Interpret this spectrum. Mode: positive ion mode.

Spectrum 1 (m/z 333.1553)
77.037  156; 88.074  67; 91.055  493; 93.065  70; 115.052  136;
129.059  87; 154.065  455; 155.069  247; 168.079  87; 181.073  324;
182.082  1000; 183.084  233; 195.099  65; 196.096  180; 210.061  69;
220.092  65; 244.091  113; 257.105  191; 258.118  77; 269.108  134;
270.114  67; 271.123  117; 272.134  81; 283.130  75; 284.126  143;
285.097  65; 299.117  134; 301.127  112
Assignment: Small ions: 91.055 C7H7+, 88.074 C4H10NO+. Possible markers: 91.055 (benzyl or tropylium). RT 1.3 min.

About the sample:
Organism: Antarctic bacteria
Instrument: Agilent QTOF
Study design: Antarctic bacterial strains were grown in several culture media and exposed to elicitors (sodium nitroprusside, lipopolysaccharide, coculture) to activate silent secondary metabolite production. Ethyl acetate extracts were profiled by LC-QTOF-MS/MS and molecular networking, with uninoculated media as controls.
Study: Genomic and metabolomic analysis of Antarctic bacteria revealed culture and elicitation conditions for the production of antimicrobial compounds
